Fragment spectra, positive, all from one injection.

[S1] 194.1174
major (above 33% of base peak): 135.0440 [C8H7O2+] 194.1176 [precursor]
moderate (8-33%): 58.0656 [C3H8N+]
minor (below 8%): 107.0493 [C7H7O+]
Call: [M]+ of C11H16NO2; best candidate, uncertain: (4-carboxyphenyl)methyl-trimethylazanium, C[N+](C)(C)Cc1ccc(C(=O)O)cc1. tR 104 s.
Ranked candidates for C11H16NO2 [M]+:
(4-carboxyphenyl)methyl-trimethylazanium, C[N+](C)(C)Cc1ccc(C(=O)O)cc1, p=58%
(3-carboxyphenyl)methyl-trimethylazanium, C[N+](C)(C)Cc1cccc(C(=O)O)c1, p=6%
something else, p=36%

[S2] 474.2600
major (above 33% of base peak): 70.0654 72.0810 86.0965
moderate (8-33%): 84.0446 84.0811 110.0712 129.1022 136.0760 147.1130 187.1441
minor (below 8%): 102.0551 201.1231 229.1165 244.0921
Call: Ranked ion formulas (unconfirmed): C25H36N3O6+ (97% of fragment height). Fragments with one fitting formula: 147.1130 C6H15N2O2+, 136.0760 C8H10NO+, 129.1022 C6H13N2O+, 110.0712 C5H8N3+, 102.0551 C4H8NO2+, 86.0965 C5H12N+, 84.0811 C5H10N+, 84.0446 C4H6NO+, 72.0810 C4H10N+, 70.0654 C4H8N+. tR 129 s.

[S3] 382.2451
major (above 33% of base peak): 86.0965 [C5H12N+] 110.0716 [C5H8N3+] 223.1555 [C11H19N4O+]
moderate (8-33%): 70.0654 [C4H8N+] 72.0810 [C4H10N+] 173.1289 [C8H17N2O2+] 178.1336 [C10H16N3+] 251.1502 [C12H19N4O2+]
minor (below 8%): 82.0762 84.0810 [C5H10N+] 127.0868 [C6H11N2O+] 136.0759 [C8H10NO+] 155.0811 [C7H11N2O2+] 246.8377
Call: Tentatively CCC(C)C(NC(=O)C(Cc1cnc[nH]1)NC(=O)C(N)CC(C)C)C(=O)O or a related isomer (C18H31N5O4, [M+H]+). Likely class: Polypeptides. tR 116 s.

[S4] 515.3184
major (above 33% of base peak): 72.0810 [C4H10N+] 171.1498 [C9H19N2O+]
moderate (8-33%): 70.0656 [C4H8N+] 129.1023 [C6H13N2O+] 199.1443 [C10H19N2O2+] 228.1349 [C10H18N3O3+] 327.2006
minor (below 8%): 61.0488 67.0817 86.0968 [C5H12N+] 117.0764 207.0234 299.2083 [C14H27N4O3+] 315.6866
Call: Likely formula C23H42N6O7 ([M+H]+, ion C23H43N6O7+). Likely class: Carboxylic acids and derivatives. tR 111 s.
Ranked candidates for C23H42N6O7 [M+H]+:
CC(NC(=O)C(NC(=O)C(C)NC(=O)CNC(=O)C(NC(=O)C(N)C(C)C)C(C)C)C(C)C)C(=O)O (in silico), p=13%
something else, p=87%

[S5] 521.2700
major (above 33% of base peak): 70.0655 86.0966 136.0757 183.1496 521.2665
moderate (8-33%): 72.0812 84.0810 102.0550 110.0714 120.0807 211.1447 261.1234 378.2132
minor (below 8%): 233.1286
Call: Ranked ion formulas (unconfirmed): C23H41N2O11+ (95% of fragment height). Assuming C23H41N2O11+: assigned ions: 378.2132 C17H32NO8+, 261.1234 C14H17N2O3+, 233.1286 C13H17N2O2+, 211.1447 C11H19N2O2+, 183.1496 C10H19N2O+, 136.0757 C8H10NO+, 120.0807 C8H10N+, 102.0550 C4H8NO2+, 86.0966 C5H12N+, 84.0810 C5H10N+, 72.0812 C4H10N+, 70.0655 C4H8N+. tR 138 s.

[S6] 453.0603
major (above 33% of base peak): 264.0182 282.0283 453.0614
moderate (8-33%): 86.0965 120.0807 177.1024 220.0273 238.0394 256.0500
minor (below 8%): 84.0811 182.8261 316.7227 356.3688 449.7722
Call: Fragments with one fitting formula: 120.0807 C8H10N+, 86.0965 C5H12N+, 84.0811 C5H10N+. tR 101 s.

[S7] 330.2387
major (above 33% of base peak): 72.0811 [C4H10N+] 86.0966 [C5H12N+] 171.1494 [C9H19N2O+]
moderate (8-33%): 70.0654 [C4H8N+] 84.0810 [C5H10N+] 136.0760 [C8H10NO+] 185.1651 [C10H21N2O+] 199.1442 [C10H19N2O2+]
minor (below 8%): 84.0446 [C4H6NO+] 110.0713 [C5H8N3+] 120.0810 [C8H10N+] 129.1023 [C6H13N2O+] 231.1702 [C11H23N2O3+]
Call: Likely formula C16H31N3O4 ([M+H]+, ion C16H32N3O4+). tR 149 s.
Ranked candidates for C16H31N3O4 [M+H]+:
Val-Val-Ile, CCC(C)C(NC(=O)C(NC(=O)C(N)C(C)C)C(C)C)C(=O)O, p=11%
something else, p=89%

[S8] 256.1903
major (above 33% of base peak): 256.1910 [precursor]
moderate (8-33%): 72.0811 [C4H10N+] 140.0682 220.1689 [C14H22NO+] 238.1808 [C14H24NO2+]
minor (below 8%): 50.9602 70.0653 [C4H8N+] 84.0807 [C5H10N+] 86.0965 [C5H12N+] 105.0706 [C8H9+] 110.0716 155.2026
Call: Best ion formula, uncertain: C14H26NO3+. A better scan would help confirm this. tR 133 s.

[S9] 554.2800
major (above 33% of base peak): 70.0655 [C4H8N+] 72.0810 [C4H10N+] 86.0965 [C5H12N+] 110.0710 [C5H8N3+] 136.0757 [C8H10NO+] 207.1127 [C11H15N2O2+] 235.1076 [C12H15N2O3+]
moderate (8-33%): 84.0447 [C4H6NO+] 84.0810 [C5H10N+] 104.0529 120.0809 [C8H10N+] 129.1024 [C6H13N2O+] 173.1288 [C8H17N2O2+] 201.1239 [C9H17N2O3+]
Call: Best ion formula, uncertain: C25H40N5O9+. tR 150 s.

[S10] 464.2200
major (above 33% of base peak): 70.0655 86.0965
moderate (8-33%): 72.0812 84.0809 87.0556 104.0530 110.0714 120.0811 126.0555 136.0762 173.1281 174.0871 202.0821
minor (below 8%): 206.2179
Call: Ranked ion formulas (unconfirmed): C23H34N3O5S+ (88% of fragment height). Fragments with one fitting formula: 174.0871 C6H12N3O3+, 136.0762 C8H10NO+, 126.0555 C6H8NO2+, 120.0811 C8H10N+, 110.0714 C5H8N3+, 87.0556 C3H7N2O+, 86.0965 C5H12N+, 84.0809 C5H10N+, 72.0812 C4H10N+, 70.0655 C4H8N+. tR 121 s.

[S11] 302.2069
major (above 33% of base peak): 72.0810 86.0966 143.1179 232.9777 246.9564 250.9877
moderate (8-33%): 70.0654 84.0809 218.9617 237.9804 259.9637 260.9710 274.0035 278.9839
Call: Ion formula C14H28N3O4+; adduct and structure open. A better scan would help confirm this. Some main peaks are unassigned, so the spectrum may be mixed. tR 114 s.

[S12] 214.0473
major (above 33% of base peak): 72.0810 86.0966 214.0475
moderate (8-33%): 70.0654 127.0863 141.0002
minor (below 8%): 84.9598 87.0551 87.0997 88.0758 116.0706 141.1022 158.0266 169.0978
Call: Ion formula C10H9NNaO3+; adduct and structure open. Another ion of the same compound would help confirm this. tR 132 s.

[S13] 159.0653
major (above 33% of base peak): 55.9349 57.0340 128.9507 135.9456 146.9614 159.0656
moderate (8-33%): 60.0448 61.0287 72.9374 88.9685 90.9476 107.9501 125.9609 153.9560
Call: Best ion formula, uncertain: C7H11O4+. Some main peaks are unassigned, so the spectrum may be mixed. tR 143 s.

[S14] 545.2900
major (above 33% of base peak): 72.0812 [C4H10N+] 86.0966 [C5H12N+]
moderate (8-33%): 70.0654 [C4H8N+] 84.0809 [C5H10N+] 110.0713 [C5H8N3+] 129.1022 [C6H13N2O+] 227.1764 [C12H23N2O2+]
minor (below 8%): 84.0446 [C4H6NO+] 102.0551 [C4H8NO2+] 133.0611 [C4H9N2O3+] 136.0762 [C8H10NO+] 157.1334 [C8H17N2O+] 199.1808 [C11H23N2O+] 201.1231 [C9H17N2O3+]
Call: Best ion formula, uncertain: C23H41N6O9+. A better scan would help confirm this. tR 134 s.

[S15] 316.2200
major (above 33% of base peak): 70.0654 [C4H8N+] 86.0966 [C5H12N+]
moderate (8-33%): 72.0811 [C4H10N+] 84.0808 [C5H10N+] 171.1484 [C9H19N2O+] 199.1794 287.9967
minor (below 8%): 173.1292 [C8H17N2O2+] 187.8727 199.1442 [C10H19N2O2+]
Call: Likely formula C15H29N3O4 ([M+H]+, ion C15H30N3O4+). tR 76 s.
Ranked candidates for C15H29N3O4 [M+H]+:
Ile-Ile-Ala, CCC(C)C(N)C(=O)NC(C(=O)NC(C)C(=O)O)C(C)CC, p=9%
Leu-Ile-Ala, CCC(C)C(NC(=O)C(N)CC(C)C)C(=O)NC(C)C(=O)O, p=9%
Ile-Leu-Ala, CCC(C)C(N)C(=O)NC(CC(C)C)C(=O)NC(C)C(=O)O, p=4%
something else, p=78%

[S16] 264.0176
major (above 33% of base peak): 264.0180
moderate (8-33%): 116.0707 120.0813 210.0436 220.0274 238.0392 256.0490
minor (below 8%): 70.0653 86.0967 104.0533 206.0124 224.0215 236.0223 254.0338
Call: Precursor loses CO to 236.0223, CO2 to 220.0274. Fragments with one fitting formula: 70.0653 C4H8N+. tR 99 s.

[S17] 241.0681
major (above 33% of base peak): 159.0655 [C7H11O4+] 181.0474 [C7H10NaO4+] 241.0681 [precursor]
minor (below 8%): 83.0105 [C2H4NaO2+] 134.8945
Call: [M+Na]+ of C9H14O6; best candidate, uncertain: triacetin, CC(=O)OCC(COC(C)=O)OC(C)=O. tR 95 s.
Ranked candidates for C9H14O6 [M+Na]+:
triacetin, CC(=O)OCC(COC(C)=O)OC(C)=O, p=69%
something else, p=31%

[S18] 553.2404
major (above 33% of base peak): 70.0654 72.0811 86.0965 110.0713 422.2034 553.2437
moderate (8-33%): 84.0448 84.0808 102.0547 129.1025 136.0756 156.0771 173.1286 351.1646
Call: Fragments with one fitting formula: 173.1286 C8H17N2O2+, 136.0756 C8H10NO+, 129.1025 C6H13N2O+, 110.0713 C5H8N3+, 102.0547 C4H8NO2+, 86.0965 C5H12N+, 84.0808 C5H10N+, 84.0448 C4H6NO+, 72.0811 C4H10N+, 70.0654 C4H8N+. tR 139 s.

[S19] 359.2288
major (above 33% of base peak): 86.0966 [C5H12N+] 132.1020 [C6H14NO2+] 183.1129 [C9H15N2O2+]
moderate (8-33%): 72.0810 [C4H10N+] 84.0445 [C4H6NO+] 129.1025 [C6H13N2O+] 182.1296 [C9H16N3O+] 200.1401 [C9H18N3O2+] 341.2197 [C16H29N4O4+]
minor (below 8%): 70.0656 [C4H8N+] 83.0604 [C4H7N2+] 130.0862 [C6H12NO2+] 233.8744
Call: Tentatively Gln-Val-Leu, CC(C)CC(NC(=O)C(NC(=O)C(N)CCC(N)=O)C(C)C)C(=O)O or a related isomer (C16H30N4O5, [M+H]+). tR 92 s.
Ranked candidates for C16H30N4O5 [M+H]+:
Gln-Val-Leu, CC(C)CC(NC(=O)C(NC(=O)C(N)CCC(N)=O)C(C)C)C(=O)O, p=17%
Gln-Val-Ile, CCC(C)C(NC(=O)C(NC(=O)C(N)CCC(N)=O)C(C)C)C(=O)O, p=10%
Gln-Leu-Val, CC(C)CC(NC(=O)C(N)CCC(N)=O)C(=O)NC(C(=O)O)C(C)C, p=5%
something else, p=68%

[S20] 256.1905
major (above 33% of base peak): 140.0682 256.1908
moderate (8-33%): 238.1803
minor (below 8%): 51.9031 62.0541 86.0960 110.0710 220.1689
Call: Best ion formula, uncertain: C14H26NO3+. tR 103 s.

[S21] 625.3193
major (above 33% of base peak): 70.0655 [C4H8N+] 72.0811 [C4H10N+] 120.0807 [C8H10N+] 201.1230 [C9H17N2O3+] 207.1129 [C11H15N2O2+] 235.1079 [C12H15N2O3+]
moderate (8-33%): 74.0604 [C3H8NO+] 84.0447 [C4H6NO+] 86.0964 [C5H12N+] 110.0716 [C5H8N3+] 130.0862 [C6H12NO2+] 203.1030 [C8H15N2O4+] 230.1137 [C9H16N3O4+] 334.1764 [C17H24N3O4+]
Call: Likely formula C28H44N6O10 ([M+H]+, ion C28H45N6O10+). tR 149 s.
Ranked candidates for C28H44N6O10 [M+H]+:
CC(NC(=O)C(NC(=O)C(NC(=O)C(NC(=O)C(Cc1ccccc1)NC(=O)C(N)CO)C(C)C)C(C)O)C(C)O)C(=O)O (in silico), p=19%
something else, p=81%

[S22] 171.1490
major (above 33% of base peak): 72.0447 [C3H6NO+] 89.0710 [C3H9N2O+] 171.1493 [precursor]
moderate (8-33%): 72.0812 [C4H10N+] 83.0857 [C6H11+] 86.0966 [C5H12N+] 148.9777
minor (below 8%): 55.0546 [C4H7+] 130.9664 143.1182 [C7H15N2O+]
Call: Likely formula C9H18N2O ([M+H]+, ion C9H19N2O+). tR 101 s.
Ranked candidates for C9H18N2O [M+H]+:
3-Cyclohexyl-1,1-dimethylurea, CN(C)C(=O)NC1CCCCC1, p=27%
something else, p=73%

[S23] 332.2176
major (above 33% of base peak): 173.1287 [C8H17N2O2+]
moderate (8-33%): 72.0812 [C4H10N+] 86.0964 [C5H12N+] 101.0712 [C4H9N2O+] 187.1431 201.1236 [C9H17N2O3+]
minor (below 8%): 74.0606 [C3H8NO+] 78.9409 82.8914 84.0809 [C5H10N+] 88.9411 129.1024 [C6H13N2O+] 147.1127 [C6H15N2O2+]
Call: Likely formula C15H29N3O5 ([M+H]+, ion C15H30N3O5+). tR 105 s.
Ranked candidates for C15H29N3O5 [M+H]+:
Thr-Val-Leu, CC(C)CC(NC(=O)C(NC(=O)C(N)C(C)O)C(C)C)C(=O)O, p=21%
Thr-Val-Ile, CCC(C)C(NC(=O)C(NC(=O)C(N)C(C)O)C(C)C)C(=O)O, p=9%
something else, p=70%

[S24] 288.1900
major (above 33% of base peak): 72.0812 [C4H10N+] 86.0965 [C5H12N+]
moderate (8-33%): 70.0654 [C4H8N+] 84.0810 [C5H10N+] 129.1022 [C6H13N2O+] 143.1180 [C7H15N2O+] 175.1193
minor (below 8%): 60.0448 [C2H6NO+] 85.0839 110.0713 [C5H8N3+] 116.0702 [C5H10NO2+] 132.1017 [C6H14NO2+] 156.1125 [C7H14N3O+] 157.0971 [C7H13N2O2+]
Call: Best ion formula, uncertain: C13H26N3O4+. A better scan would help confirm this. tR 125 s.

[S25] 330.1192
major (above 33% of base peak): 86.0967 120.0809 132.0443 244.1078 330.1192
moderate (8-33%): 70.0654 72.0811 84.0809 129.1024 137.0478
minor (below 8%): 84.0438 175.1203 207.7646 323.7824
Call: Ranked ion formulas (unconfirmed): C15H16N5O4+ (79% of fragment height). Top candidate: [M+H]+ of C15H15N5O4. Assuming C15H16N5O4+: peaks explained: 244.1078 C13H14N3O2+, 132.0443 C8H6NO+, 120.0809 C8H10N+, 84.0809 C5H10N+, 84.0438 C4H6NO+, 72.0811 C4H10N+, 70.0654 C4H8N+. tR 108 s.

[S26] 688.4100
major (above 33% of base peak): 70.0653 [C4H8N+] 86.0965 [C5H12N+] 244.1656 [C11H22N3O3+]
moderate (8-33%): 72.0810 [C4H10N+] 84.0809 [C5H10N+] 129.1025 [C6H13N2O+] 147.1127 [C6H15N2O2+] 173.1292 [C8H17N2O2+] 183.1131 [C9H15N2O2+] 201.1227 [C9H17N2O3+] 296.1954 688.4075 [precursor]
minor (below 8%): 130.0863 [C6H12NO2+] 226.1554 [C11H20N3O2+]
Call: Best ion formula, uncertain: C31H58N7O8S+. tR 145 s.
Ranked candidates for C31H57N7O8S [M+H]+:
CCC(C)C(NC(=O)C(NC(=O)C(N)C(C)C)C(C)O)C(=O)NC(CCSC)C(=O)N1CCCC1C(=O)NC(CCCCN)C(=O)O, p=21%
something else, p=79%

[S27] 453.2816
major (above 33% of base peak): 70.0654 [C4H8N+] 72.0811 [C4H10N+] 86.0965 [C5H12N+] 110.0713 [C5H8N3+] 120.0807 [C8H10N+] 181.1080 207.1130 [C11H15N2O2+] 209.1035 [C9H13N4O2+] 235.1078 [C12H15N2O3+] 304.1762 [C15H22N5O2+]
moderate (8-33%): 84.0447 [C4H6NO+] 129.1021 [C6H13N2O+] 136.0755 [C8H10NO+] 201.1241 [C9H17N2O3+]
Call: Likely formula C21H36N6O5 ([M+H]+, ion C21H37N6O5+). tR 130 s.

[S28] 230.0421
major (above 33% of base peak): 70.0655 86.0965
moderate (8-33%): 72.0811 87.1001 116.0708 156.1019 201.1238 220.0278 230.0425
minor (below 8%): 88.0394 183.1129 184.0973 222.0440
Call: Ion formula C10H9NNaO4+; adduct and structure open. Another ion of the same compound would help confirm this. Some main peaks are unassigned, so the spectrum may be mixed. tR 129 s.

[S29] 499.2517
major (above 33% of base peak): 70.0654 [C4H8N+] 72.0811 [C4H10N+] 84.0809 [C5H10N+] 86.0966 [C5H12N+] 110.0712 [C5H8N3+] 129.1025 [C6H13N2O+] 499.2536 [precursor]
moderate (8-33%): 84.0445 [C4H6NO+] 101.0712 [C4H9N2O+] 116.0707 [C5H10NO2+] 120.0809 [C8H10N+] 129.0658 [C5H9N2O2+] 136.0761 [C8H10NO+] 402.2000 [C19H29N3NaO5+]
Call: Best ion formula, uncertain: C24H36N4NaO6+. tR 148 s.

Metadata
Species: Mus musculus
MS platform: Q Exactive
Method: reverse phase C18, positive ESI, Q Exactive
Material: caecum
Extract: methanol-water (1:1)
Project: ABX 3D Mouse Plates 1-16
